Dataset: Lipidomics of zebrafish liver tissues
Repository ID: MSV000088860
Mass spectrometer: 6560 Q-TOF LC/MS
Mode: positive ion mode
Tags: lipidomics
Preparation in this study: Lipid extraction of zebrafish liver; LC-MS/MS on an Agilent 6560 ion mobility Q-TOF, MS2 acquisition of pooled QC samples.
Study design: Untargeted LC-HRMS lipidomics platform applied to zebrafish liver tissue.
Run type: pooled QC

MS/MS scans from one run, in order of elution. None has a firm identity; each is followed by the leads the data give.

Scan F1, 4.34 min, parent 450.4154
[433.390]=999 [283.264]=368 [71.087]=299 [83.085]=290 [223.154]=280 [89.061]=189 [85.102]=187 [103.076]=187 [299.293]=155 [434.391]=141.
By mass alone: 103.076 C5H11O2+, 85.102 C6H13+, 83.085 C6H11+. No confident formula. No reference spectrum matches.

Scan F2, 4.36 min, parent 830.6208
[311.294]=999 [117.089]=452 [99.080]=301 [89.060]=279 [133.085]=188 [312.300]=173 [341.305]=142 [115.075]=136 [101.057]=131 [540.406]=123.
By mass alone: 89.060 C4H9O2+. No confident formula. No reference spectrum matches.

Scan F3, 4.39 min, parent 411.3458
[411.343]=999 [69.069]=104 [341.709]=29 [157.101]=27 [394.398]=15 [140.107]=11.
By mass alone: 157.101 C12H13+, 140.107 C8H14NO+. No confident formula. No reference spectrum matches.

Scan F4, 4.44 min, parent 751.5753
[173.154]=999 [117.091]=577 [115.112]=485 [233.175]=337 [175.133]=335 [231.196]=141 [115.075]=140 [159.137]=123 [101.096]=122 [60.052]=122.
By mass alone: 117.091 C6H13O2+. No confident formula. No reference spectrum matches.

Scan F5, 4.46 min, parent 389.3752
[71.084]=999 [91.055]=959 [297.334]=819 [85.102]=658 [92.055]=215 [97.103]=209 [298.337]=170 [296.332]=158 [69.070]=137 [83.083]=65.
By mass alone: 91.055 C7H7+, 85.102 C6H13+, 69.070 C5H9+. No confident formula. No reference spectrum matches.

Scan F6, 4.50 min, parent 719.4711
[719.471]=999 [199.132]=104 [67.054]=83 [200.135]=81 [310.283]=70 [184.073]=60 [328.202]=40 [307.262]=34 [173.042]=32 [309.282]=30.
By mass alone: 67.054 C5H7+. No confident formula. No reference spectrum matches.

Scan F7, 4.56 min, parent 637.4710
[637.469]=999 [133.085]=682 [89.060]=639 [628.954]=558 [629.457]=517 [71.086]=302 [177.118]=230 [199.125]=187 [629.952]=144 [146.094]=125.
Tentative composition C37H65O8+. Confidence 0.50.
Assigned peaks: 637.469 C37H65O8+ precursor; 71.086 C5H11+

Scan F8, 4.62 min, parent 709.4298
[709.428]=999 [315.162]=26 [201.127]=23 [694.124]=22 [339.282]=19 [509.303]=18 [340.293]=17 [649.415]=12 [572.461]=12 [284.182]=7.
Tentative composition C37H66KO10+. Another ion of the same compound would help confirm this.

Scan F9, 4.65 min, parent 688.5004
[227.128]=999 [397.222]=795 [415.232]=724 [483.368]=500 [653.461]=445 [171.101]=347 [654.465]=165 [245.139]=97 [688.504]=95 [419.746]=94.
Tentative composition C37H70NO10+.
Assigned peaks: 688.504 C37H70NO10+ precursor; 653.461 C37H65O9+ loss of H2O + NH3; 483.368 C28H51O6+; 415.232 C21H35O8+; 245.139 C12H21O5+; 227.128 C12H19O4+; 171.101 C9H15O3+

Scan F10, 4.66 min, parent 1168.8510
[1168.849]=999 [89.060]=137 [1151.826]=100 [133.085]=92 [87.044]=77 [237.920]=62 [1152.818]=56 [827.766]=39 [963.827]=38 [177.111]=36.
By mass alone: 89.060 C4H9O2+, 87.044 C4H7O2+. No confident formula. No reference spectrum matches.

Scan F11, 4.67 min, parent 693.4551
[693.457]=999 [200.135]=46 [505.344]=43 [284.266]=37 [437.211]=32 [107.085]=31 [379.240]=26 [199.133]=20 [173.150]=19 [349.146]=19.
Tentative composition C37H66NaO10+. Another ion of the same compound would help confirm this.

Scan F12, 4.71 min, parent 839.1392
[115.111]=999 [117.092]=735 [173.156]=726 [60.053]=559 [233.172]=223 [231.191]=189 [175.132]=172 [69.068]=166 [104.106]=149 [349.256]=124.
By mass alone: 117.092 C6H13O2+, 104.106 C5H14NO+. No confident formula. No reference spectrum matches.

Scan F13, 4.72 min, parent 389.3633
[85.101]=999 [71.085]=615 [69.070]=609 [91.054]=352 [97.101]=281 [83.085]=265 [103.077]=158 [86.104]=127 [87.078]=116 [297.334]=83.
By mass alone: 97.101 C7H13+, 91.054 C7H7+, 85.101 C6H13+, 83.085 C6H11+, 71.085 C5H11+, 69.070 C5H9+. Formula candidates: C23H49O4+ (score 0.23, explains 67%). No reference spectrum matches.

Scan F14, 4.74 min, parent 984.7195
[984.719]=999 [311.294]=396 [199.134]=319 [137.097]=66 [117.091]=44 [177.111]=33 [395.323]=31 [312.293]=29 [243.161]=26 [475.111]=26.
By mass alone: 137.097 C9H13O+, 117.091 C6H13O2+. No confident formula. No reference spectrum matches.

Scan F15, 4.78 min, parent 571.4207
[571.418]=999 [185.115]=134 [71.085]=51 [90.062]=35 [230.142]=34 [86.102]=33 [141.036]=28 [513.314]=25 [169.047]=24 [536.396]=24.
By mass alone: 71.085 C5H11+. No confident formula. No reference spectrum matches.

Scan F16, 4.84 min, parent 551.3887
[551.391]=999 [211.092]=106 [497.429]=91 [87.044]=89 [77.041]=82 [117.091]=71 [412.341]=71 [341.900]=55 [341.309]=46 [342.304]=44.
By mass alone: 117.091 C6H13O2+, 87.044 C4H7O2+. No confident formula. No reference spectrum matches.

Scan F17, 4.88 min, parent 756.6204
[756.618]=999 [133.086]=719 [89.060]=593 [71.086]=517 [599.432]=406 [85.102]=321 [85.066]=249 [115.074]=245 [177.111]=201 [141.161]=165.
By mass alone: 89.060 C4H9O2+, 85.102 C6H13+, 71.086 C5H11+. No confident formula. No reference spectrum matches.

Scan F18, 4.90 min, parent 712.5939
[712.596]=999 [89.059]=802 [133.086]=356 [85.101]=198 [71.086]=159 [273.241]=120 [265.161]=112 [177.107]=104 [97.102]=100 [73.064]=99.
By mass alone: 97.102 C7H13+, 89.059 C4H9O2+, 85.101 C6H13+, 71.086 C5H11+. No confident formula. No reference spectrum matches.

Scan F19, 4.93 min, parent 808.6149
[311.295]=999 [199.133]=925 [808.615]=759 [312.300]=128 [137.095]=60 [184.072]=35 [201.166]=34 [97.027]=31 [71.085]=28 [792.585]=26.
C43H86NO12+; most likely C43H82O12 as [M+NH4]+. No structure assigned. Confidence 0.87.
Assigned peaks: 808.615 C43H86NO12+ precursor; 311.295 C20H39O2+; 199.133 C11H19O3+
Ranked candidates for C43H82O12 [M+NH4]+: CCCCCCCCCCCCCCCCCC(=O)OCCOCCOCCOCCOCCOCCOCCOCCOC(=O)CCCCCCCC=O (in silico) (0.21); other (0.79)

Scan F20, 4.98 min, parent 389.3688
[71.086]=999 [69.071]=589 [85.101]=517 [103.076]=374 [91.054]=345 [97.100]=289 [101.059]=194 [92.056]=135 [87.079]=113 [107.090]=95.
By mass alone: 103.076 C5H11O2+, 97.100 C7H13+, 91.054 C7H7+, 85.101 C6H13+, 71.086 C5H11+, 69.071 C5H9+. No confident formula. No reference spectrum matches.

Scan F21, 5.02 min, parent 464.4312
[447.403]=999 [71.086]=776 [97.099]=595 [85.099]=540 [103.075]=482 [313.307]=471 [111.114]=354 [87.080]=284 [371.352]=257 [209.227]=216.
By mass alone: 71.086 C5H11+. No confident formula. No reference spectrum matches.

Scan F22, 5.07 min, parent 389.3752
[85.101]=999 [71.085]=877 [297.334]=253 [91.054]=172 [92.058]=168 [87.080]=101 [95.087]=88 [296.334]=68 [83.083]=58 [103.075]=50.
By mass alone: 91.054 C7H7+, 85.101 C6H13+, 71.085 C5H11+. Formula candidates: C22H49N2O3+ (score 0.15, explains 69%). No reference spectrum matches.

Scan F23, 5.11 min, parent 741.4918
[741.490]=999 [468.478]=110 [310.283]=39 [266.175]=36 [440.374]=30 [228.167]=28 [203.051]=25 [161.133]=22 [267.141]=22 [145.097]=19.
By mass alone: 161.133 C12H17+, 145.097 C6H13N2O2+. No confident formula. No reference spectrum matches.

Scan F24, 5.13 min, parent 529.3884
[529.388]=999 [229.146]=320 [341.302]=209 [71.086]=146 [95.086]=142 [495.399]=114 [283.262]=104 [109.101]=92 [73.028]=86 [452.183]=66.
By mass alone: 109.101 C8H13+, 95.086 C7H11+, 73.028 C3H5O2+, 71.086 C5H11+. No confident formula. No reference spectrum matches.

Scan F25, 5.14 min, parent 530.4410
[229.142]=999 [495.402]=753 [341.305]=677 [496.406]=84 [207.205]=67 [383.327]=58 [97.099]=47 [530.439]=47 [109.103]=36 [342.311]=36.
Tentative composition C30H60NO6+.
Assigned peaks: 530.439 C30H60NO6+ precursor; 495.402 C30H55O5+ loss of H2O + NH3; 341.305 C21H41O3+; 229.142 C12H21O4+

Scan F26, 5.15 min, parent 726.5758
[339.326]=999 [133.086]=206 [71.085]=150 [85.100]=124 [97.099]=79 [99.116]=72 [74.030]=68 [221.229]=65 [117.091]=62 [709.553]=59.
Tentative composition C38H80NO11+. Confidence 0.52.
Assigned peaks: 339.326 C22H43O2+; 117.091 C6H13O2+; 99.116 C7H15+; 85.100 C6H13+; 71.085 C5H11+
Ranked candidates for C38H76O11 [M+NH4]+: CCCCCCCCC=CCCCCCCCCOCCOCCOCCOCCOCCOCCOCCOCCOCCOCCO (0.46); other (0.54)

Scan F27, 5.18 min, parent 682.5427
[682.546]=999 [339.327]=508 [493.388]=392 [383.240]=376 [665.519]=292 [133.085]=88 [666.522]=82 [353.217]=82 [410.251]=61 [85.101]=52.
By mass alone: 85.101 C6H13+. No confident formula. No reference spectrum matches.

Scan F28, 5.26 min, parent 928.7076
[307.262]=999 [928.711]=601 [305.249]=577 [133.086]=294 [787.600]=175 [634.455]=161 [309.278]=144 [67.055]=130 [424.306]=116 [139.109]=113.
By mass alone: 133.086 C6H13O3+, 67.055 C5H7+. No confident formula. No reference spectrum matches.

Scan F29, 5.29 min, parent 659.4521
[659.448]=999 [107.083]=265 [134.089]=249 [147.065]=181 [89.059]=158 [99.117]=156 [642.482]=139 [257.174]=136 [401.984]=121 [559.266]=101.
By mass alone: 99.117 C7H15+, 89.059 C4H9O2+. No confident formula. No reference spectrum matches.

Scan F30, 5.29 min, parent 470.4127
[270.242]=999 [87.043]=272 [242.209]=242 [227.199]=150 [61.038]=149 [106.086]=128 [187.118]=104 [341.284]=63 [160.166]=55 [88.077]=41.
By mass alone: 106.086 C4H12NO2+, 87.043 C4H7O2+. No confident formula. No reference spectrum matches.
